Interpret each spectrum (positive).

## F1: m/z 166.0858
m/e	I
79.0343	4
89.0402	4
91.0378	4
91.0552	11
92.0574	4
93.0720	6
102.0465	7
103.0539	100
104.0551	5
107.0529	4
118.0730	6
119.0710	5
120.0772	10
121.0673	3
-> Tentative composition C9H12NO2+. A better scan would help confirm this. Estimated probability 0.87. Observed at 62 s.

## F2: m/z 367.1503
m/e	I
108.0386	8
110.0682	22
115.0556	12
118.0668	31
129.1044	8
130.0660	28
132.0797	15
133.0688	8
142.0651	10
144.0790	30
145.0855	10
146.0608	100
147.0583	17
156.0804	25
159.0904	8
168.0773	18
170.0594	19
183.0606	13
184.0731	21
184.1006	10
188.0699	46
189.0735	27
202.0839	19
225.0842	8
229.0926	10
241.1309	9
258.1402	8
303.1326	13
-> Ion formula C17H23N2O7+; adduct and structure open. A better scan would help confirm this. Observed at 136 s.

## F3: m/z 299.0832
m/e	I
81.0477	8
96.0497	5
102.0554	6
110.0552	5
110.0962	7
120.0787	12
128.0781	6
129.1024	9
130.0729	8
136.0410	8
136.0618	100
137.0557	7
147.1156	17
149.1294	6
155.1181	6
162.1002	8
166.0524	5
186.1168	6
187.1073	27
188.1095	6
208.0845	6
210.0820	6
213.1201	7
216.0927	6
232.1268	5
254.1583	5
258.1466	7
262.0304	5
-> By mass alone: 129.1024 C6H13N2O+, 102.0554 C4H8NO2+. No formula scored well. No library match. Observed at 141 s.

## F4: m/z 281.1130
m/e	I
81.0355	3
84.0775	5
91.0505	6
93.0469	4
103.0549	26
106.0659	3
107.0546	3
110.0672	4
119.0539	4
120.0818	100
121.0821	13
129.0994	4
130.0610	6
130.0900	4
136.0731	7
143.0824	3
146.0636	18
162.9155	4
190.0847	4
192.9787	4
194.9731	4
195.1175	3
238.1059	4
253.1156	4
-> Ion formula C13H17N2O5+; adduct and structure open. A better scan would help confirm this. Observed at 142 s.

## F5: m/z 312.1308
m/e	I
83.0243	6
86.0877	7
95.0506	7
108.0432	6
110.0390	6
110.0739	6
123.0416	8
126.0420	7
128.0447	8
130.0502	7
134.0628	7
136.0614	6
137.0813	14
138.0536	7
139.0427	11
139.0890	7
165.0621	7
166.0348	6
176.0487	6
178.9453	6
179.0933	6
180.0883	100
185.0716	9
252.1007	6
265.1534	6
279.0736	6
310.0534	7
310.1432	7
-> Precursor loses C5H8O4 to 180.0883. Tentative composition C12H18N5O5+. Likely class: Purine nucleosides. Estimated probability 0.66. Observed at 142 s.
Ranked candidates for C12H17N5O5 [M+H]+: N2,N2-Dimethylguanosine, CN(C)c1nc2c(ncn2C2OC(CO)C(O)C2O)c(=O)[nH]1 0.38; other 0.62

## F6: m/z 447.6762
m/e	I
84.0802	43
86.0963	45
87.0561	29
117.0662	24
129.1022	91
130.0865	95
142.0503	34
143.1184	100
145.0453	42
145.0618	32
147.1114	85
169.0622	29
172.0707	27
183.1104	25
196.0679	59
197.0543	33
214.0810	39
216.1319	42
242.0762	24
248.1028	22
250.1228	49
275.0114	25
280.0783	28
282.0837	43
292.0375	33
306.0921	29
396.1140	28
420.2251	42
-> By mass alone: 172.0707 C6H10N3O3+, 130.0865 C6H12NO2+, 129.1022 C6H13N2O+, 86.0963 C5H12N+, 84.0802 C5H10N+. No formula scored well. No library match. Observed at 145 s.

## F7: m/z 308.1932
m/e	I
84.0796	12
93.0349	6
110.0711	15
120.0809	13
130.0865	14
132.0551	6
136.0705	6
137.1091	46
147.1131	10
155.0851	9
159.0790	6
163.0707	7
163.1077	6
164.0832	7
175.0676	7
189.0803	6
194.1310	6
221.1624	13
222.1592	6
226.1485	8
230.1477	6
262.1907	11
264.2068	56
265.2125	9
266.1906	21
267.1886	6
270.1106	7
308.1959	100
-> By mass alone: 130.0865 C6H12NO2+, 110.0711 C5H8N3+. No formula scored well. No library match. Observed at 150 s.

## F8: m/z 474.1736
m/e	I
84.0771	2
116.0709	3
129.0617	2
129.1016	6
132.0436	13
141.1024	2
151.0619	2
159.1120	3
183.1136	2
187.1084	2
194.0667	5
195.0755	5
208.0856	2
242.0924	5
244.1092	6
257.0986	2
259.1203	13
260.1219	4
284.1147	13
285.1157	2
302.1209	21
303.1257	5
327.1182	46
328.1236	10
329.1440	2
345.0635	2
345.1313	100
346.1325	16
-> Precursor loses C5H7NO3 to 345.1313. [M+H]+ of C20H23N7O7, probably Folinic acid, Nc1nc(=O)c2c([nH]1)NCC(CNc1ccc(C(=O)NC(CCC(=O)O)C(=O)O)cc1)N2C=O. Likely class: Carboxylic acids and derivatives. Estimated probability 0.74. Observed at 158 s.
Ranked candidates for C20H23N7O7 [M+H]+: Folinic acid, Nc1nc(=O)c2c([nH]1)NCC(CNc1ccc(C(=O)NC(CCC(=O)O)C(=O)O)cc1)N2C=O 0.74; CN1C(=O)c2nc(N)nc(=O)n2CC1CNc1ccc(C(=O)NC(CCC(=O)O)C(=O)O)cc1 0.05; 10-Formyltetrahydrofolate, Nc1nc2c(c(=O)[nH]1)NC(CN(C=O)c1ccc(C(=O)NC(CCC(=O)O)C(=O)O)cc1)CN2 0.03; other 0.18

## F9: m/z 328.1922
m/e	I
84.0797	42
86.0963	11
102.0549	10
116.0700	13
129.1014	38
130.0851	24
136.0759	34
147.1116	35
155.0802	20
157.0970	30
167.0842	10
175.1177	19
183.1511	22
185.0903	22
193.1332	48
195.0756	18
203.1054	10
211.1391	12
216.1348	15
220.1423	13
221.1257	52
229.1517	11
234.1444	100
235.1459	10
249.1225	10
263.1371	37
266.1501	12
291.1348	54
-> By mass alone: 136.0759 C8H10NO+, 116.0700 C5H10NO2+, 102.0549 C4H8NO2+, 86.0963 C5H12N+. No formula scored well. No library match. Observed at 160 s.

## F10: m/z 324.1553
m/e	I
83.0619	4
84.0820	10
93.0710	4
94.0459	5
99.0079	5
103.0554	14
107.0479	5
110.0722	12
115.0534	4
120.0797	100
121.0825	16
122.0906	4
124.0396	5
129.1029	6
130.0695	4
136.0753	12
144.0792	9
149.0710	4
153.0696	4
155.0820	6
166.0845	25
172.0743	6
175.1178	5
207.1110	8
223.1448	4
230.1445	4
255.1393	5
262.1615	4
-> [M+H]+ of C15H21N3O5; probably Ala-Ser-Phe, CC(N)C(=O)NC(CO)C(=O)NC(Cc1ccccc1)C(=O)O or a near isomer. A better scan would help confirm this. Estimated probability 0.73. Observed at 160 s.
Ranked candidates for C15H21N3O5 [M+H]+: Ala-Ser-Phe, CC(N)C(=O)NC(CO)C(=O)NC(Cc1ccccc1)C(=O)O 0.73; other 0.27

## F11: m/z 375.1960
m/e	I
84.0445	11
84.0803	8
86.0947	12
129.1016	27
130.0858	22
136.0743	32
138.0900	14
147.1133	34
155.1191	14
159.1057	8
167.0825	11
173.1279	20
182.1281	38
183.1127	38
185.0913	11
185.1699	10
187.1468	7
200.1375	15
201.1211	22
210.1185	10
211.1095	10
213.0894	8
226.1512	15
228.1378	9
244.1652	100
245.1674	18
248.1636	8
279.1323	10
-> By mass alone: 173.1279 C8H17N2O2+, 130.0858 C6H12NO2+, 84.0803 C5H10N+, 84.0445 C4H6NO+. No formula scored well. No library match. Observed at 162 s.

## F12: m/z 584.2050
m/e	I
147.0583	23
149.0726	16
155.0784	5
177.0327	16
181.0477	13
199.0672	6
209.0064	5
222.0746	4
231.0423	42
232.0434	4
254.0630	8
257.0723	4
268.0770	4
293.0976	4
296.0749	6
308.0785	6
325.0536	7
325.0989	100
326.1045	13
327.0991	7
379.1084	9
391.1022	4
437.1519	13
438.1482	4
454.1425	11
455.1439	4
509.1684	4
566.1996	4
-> C21H38N5O10S2+; most likely C21H37N5O10S2 as [M+H]+. No structure assigned. A better scan would help confirm this. Estimated probability 0.86. Observed at 163 s.
Ranked candidates for C21H37N5O10S2 [M+H]+: CC(C)(CO)C(O)C(=O)NCCC(=O)NCCSSCC(NC(=O)CCC(N)C(=O)O)C(=O)NCC(=O)O (in silico) 0.16; other 0.84

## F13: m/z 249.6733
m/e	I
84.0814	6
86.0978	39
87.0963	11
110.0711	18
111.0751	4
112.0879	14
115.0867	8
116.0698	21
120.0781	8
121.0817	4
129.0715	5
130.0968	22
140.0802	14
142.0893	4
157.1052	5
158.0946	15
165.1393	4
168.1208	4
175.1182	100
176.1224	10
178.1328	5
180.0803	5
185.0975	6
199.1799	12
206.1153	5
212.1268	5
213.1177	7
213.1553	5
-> No formula scored well. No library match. Observed at 164 s.

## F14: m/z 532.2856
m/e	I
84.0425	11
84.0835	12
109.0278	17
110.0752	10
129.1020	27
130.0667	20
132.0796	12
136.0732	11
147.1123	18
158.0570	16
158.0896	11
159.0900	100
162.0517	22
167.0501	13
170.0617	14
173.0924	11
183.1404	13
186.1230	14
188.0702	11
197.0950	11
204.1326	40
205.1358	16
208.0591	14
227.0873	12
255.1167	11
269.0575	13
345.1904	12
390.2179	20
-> By mass alone: 147.1123 C6H15N2O2+, 132.0796 C9H10N+, 129.1020 C6H13N2O+. No formula scored well. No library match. Observed at 165 s.

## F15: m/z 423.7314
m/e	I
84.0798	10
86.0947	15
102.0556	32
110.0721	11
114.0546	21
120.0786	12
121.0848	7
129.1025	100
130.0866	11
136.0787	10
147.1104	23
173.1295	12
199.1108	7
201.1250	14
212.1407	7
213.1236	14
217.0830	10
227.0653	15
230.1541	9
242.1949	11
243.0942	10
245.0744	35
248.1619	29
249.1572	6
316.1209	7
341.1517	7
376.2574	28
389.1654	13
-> By mass alone: 129.1025 C6H13N2O+, 114.0546 C5H8NO2+, 84.0798 C5H10N+. No formula scored well. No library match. Observed at 165 s.

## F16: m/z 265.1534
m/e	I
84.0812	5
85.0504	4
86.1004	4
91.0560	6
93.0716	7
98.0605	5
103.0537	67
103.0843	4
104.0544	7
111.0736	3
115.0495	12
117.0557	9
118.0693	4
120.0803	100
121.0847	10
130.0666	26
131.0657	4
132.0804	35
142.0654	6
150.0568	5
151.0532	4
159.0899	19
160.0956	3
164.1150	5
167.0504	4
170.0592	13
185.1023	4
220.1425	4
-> Fragments: 132.0804 C9H10N+, 120.0803 C8H10N+, 103.0537 C8H7+. C14H21N2O3+; most likely C14H20N2O3 as [M+H]+. No structure assigned. Likely class: Carboxylic acids and derivatives. Estimated probability 0.84. Observed at 166 s.

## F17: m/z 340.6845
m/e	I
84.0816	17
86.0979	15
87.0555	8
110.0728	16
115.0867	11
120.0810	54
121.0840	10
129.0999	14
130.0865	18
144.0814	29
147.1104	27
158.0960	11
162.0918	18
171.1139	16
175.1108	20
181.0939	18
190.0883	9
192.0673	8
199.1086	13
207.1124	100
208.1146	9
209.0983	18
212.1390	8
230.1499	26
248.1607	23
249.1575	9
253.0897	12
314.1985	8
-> By mass alone: 130.0865 C6H12NO2+, 120.0810 C8H10N+, 115.0867 C5H11N2O+, 87.0555 C3H7N2O+. No formula scored well. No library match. Observed at 166 s.

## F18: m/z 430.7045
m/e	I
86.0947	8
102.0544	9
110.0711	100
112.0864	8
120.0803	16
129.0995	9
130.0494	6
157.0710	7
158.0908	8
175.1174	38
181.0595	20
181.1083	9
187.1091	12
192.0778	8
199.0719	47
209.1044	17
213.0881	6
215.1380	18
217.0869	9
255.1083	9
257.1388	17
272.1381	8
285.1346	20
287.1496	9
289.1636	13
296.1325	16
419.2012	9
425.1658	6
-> By mass alone: 130.0494 C5H8NO3+, 120.0803 C8H10N+, 112.0864 C5H10N3+, 110.0711 C5H8N3+, 102.0544 C4H8NO2+. No formula scored well. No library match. Observed at 167 s.

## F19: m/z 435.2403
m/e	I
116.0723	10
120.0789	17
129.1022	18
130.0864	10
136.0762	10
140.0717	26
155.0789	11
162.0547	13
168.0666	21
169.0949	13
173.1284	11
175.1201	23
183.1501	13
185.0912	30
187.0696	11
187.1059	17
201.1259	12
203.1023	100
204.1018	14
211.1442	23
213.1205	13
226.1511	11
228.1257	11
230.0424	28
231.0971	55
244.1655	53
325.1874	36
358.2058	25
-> By mass alone: 130.0864 C6H12NO2+, 129.1022 C6H13N2O+. No formula scored well. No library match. Observed at 169 s.

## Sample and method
Sample origin: Mus musculus
MS platform: maXis
Background: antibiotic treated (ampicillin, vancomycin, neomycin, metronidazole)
Extract: methanol-water (7:3)
Health: healthy
Method: C18 reverse phase, ESI positive, maXis Impact HD
Treatment: gavage of Taurocholic acid
Material: colon
Project: Antibiotic Mice All Tissue
